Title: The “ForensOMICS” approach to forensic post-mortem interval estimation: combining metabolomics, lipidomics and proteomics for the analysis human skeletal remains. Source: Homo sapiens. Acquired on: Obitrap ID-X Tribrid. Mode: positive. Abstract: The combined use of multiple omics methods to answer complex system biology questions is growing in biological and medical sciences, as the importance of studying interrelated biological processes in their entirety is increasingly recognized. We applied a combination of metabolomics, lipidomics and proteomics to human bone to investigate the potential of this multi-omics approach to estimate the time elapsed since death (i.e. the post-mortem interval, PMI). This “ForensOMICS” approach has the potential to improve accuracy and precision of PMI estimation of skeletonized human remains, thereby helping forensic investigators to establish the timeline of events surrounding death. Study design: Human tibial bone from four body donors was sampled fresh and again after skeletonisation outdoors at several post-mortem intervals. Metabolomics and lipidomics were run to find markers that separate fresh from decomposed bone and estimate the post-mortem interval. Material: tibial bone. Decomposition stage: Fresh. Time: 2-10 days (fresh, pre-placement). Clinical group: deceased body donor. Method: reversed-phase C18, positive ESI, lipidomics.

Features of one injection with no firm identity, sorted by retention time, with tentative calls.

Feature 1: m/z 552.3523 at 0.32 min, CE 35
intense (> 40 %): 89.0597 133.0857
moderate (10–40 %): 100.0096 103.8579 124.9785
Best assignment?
Tentative composition C30H50NO8+. A better scan would help confirm this.

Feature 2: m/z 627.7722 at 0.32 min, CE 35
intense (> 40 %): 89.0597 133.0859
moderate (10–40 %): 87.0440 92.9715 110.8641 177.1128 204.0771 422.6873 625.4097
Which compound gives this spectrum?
Fragments with one fitting formula: 89.0597 C4H9O2+, 87.0440 C4H7O2+. The spectrum may be mixed.

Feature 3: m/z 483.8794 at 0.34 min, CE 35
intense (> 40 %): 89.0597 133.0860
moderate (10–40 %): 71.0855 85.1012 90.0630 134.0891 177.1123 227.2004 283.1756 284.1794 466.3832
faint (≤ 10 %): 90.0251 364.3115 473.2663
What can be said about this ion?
Fragments with one fitting formula: 89.0597 C4H9O2+, 85.1012 C6H13+, 71.0855 C5H11+. The spectrum may be mixed.

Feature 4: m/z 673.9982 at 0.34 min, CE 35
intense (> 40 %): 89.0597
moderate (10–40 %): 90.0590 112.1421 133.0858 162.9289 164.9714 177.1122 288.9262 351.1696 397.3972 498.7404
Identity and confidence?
Fragments with one fitting formula: 89.0597 C4H9O2+.

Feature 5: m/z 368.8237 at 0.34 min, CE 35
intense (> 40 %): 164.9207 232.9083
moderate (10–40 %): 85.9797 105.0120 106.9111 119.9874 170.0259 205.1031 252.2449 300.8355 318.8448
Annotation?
Reads as inorganic or metal-containing ion.

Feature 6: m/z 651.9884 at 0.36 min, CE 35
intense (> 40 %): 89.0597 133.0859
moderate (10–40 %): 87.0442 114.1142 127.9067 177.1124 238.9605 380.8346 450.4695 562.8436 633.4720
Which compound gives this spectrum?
Fragments with one fitting formula: 89.0597 C4H9O2+, 87.0442 C4H7O2+. The spectrum may be mixed.

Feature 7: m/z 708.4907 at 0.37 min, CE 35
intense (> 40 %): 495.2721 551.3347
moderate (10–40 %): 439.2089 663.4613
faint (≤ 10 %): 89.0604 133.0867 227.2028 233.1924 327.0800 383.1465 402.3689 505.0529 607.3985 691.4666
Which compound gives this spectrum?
Composition C36H70NO12+; not identified further. A better scan would help confirm this.

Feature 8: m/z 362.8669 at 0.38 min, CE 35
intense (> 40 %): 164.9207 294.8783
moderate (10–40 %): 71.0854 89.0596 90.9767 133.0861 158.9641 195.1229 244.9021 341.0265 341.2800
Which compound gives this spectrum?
Reads as inorganic or metal-containing ion. The spectrum may be mixed.

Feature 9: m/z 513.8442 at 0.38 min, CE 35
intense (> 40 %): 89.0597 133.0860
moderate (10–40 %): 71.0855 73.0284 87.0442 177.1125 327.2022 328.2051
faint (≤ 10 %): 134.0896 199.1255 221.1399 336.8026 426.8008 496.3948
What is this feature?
Fragments with one fitting formula: 89.0597 C4H9O2+, 87.0442 C4H7O2+, 73.0284 C3H5O2+, 71.0855 C5H11+.

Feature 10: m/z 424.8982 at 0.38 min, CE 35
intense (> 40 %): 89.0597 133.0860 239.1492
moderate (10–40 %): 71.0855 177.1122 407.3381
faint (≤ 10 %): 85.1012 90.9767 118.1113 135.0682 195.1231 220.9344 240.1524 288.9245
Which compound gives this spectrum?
Fragments with one fitting formula: 89.0597 C4H9O2+, 85.1012 C6H13+, 71.0855 C5H11+.

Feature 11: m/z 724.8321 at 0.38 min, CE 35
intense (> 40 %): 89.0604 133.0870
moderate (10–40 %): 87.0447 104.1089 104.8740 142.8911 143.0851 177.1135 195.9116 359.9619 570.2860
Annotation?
Fragments with one fitting formula: 143.0851 C11H11+, 87.0447 C4H7O2+.

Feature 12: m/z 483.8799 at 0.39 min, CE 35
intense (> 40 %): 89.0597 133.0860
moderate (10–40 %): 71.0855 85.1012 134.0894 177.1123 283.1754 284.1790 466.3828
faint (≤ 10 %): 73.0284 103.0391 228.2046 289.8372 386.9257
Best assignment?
Fragments with one fitting formula: 103.0391 C4H7O3+, 89.0597 C4H9O2+, 85.1012 C6H13+, 73.0284 C3H5O2+, 71.0855 C5H11+. The spectrum may be mixed.

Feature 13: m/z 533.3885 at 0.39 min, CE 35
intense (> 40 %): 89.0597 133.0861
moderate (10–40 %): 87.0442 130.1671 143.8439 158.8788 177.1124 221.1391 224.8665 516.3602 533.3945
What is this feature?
Fragments with one fitting formula: 89.0597 C4H9O2+, 87.0442 C4H7O2+. The spectrum may be mixed.

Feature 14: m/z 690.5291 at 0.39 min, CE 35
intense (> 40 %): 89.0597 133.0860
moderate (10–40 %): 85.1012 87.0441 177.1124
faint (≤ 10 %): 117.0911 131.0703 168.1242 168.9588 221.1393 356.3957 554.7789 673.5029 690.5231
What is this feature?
Fragments with one fitting formula: 168.1242 C7H14N5+, 131.0703 C6H11O3+, 117.0911 C6H13O2+, 89.0597 C4H9O2+, 87.0441 C4H7O2+, 85.1012 C6H13+.

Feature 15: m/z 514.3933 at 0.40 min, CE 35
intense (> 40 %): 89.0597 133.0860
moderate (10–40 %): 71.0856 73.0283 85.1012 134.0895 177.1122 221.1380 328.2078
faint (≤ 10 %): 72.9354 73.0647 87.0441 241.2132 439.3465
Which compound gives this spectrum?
Likely formula C25H52O9 ([M+NH4]+, ion C25H56NO9+). A better scan would help confirm this. The spectrum may be mixed.
Peaks:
- m/z 71.0856 C5H11+
- m/z 73.0283 C3H5O2+
- m/z 73.0647 C4H9O+
- m/z 85.1012 C6H13+
- m/z 87.0441 C4H7O2+
- m/z 89.0597 C4H9O2+
- m/z 177.1122 C8H17O4+
- m/z 221.1380 C10H21O5+
Possible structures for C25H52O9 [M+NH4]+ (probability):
- CCCCCCCCCOCCOCCOCCOCCOCCOCCOCCOCCO 44%
- not listed 56%

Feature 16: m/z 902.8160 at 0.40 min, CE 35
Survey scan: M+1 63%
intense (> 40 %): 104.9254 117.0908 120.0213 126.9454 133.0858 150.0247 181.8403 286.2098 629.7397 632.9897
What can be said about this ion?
Composition C57H108NO6+; not identified further. A better scan would help confirm this. Much of the strong signal is not assigned to this ion.

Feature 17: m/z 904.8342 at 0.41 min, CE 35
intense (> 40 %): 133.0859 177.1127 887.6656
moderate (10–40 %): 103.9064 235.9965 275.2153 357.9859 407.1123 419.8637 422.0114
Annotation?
Likely formula C57H106O6 ([M+NH4]+, ion C57H110NO6+).

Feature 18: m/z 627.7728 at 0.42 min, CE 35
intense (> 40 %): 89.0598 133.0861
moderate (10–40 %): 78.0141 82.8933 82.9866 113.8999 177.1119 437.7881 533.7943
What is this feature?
Fragments with one fitting formula: 89.0598 C4H9O2+. The spectrum may be mixed.

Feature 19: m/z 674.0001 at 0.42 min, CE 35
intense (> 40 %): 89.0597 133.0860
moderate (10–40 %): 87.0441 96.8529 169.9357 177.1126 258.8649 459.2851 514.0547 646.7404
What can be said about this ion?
Fragments with one fitting formula: 89.0597 C4H9O2+, 87.0441 C4H7O2+.

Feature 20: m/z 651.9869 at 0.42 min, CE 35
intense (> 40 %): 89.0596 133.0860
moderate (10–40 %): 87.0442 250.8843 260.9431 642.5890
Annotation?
Fragments with one fitting formula: 89.0596 C4H9O2+, 87.0442 C4H7O2+. The spectrum may be mixed.

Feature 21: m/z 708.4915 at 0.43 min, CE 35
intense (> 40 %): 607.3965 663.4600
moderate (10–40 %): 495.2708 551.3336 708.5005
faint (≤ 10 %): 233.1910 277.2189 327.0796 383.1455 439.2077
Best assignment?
Composition C36H70NO12+; not identified further. A better scan would help confirm this.

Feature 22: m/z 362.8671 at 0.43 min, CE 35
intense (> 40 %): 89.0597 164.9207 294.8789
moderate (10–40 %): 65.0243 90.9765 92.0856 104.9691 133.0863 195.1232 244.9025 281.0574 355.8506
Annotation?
Reads as inorganic or metal-containing ion. The spectrum may be mixed.

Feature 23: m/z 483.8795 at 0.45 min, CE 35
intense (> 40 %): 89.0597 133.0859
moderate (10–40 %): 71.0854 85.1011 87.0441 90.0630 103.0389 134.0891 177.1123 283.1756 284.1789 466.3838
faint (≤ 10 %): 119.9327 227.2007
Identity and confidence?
Fragments with one fitting formula: 103.0389 C4H7O3+, 89.0597 C4H9O2+, 87.0441 C4H7O2+, 85.1011 C6H13+, 71.0854 C5H11+. The spectrum may be mixed.

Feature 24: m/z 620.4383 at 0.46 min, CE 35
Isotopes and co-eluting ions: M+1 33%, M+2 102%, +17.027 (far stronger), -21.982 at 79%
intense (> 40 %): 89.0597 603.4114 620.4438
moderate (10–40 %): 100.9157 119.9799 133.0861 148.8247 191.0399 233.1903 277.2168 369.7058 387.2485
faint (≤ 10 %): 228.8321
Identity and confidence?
Losses from the precursor: NH3 to 603.4114. Fragments with one fitting formula: 89.0597 C4H9O2+.

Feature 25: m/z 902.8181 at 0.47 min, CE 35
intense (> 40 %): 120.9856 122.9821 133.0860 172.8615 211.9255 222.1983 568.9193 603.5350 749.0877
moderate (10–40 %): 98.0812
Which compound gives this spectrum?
Tentative composition C57H108NO6+. The spectrum may be mixed.

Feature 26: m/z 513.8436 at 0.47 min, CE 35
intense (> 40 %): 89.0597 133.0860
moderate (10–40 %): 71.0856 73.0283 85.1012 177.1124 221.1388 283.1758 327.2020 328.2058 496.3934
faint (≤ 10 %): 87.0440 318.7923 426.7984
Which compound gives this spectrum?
Reads as inorganic or metal-containing ion. A better scan would help confirm this.

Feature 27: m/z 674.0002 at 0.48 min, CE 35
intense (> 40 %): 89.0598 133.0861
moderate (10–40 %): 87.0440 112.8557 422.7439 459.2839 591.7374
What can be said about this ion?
Fragments with one fitting formula: 89.0598 C4H9O2+, 87.0440 C4H7O2+.

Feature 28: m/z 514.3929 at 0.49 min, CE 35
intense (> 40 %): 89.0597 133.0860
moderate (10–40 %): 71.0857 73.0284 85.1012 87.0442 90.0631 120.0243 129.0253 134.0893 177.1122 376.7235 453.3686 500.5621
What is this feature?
Fragments with one fitting formula: 89.0597 C4H9O2+, 87.0442 C4H7O2+, 85.1012 C6H13+, 73.0284 C3H5O2+, 71.0857 C5H11+. The spectrum may be mixed.

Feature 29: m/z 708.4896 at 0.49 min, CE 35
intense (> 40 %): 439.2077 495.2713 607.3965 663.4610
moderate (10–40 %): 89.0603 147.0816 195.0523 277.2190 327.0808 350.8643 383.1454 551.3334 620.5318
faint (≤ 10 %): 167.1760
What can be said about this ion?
Tentative composition C36H70NO12+. A better scan would help confirm this.
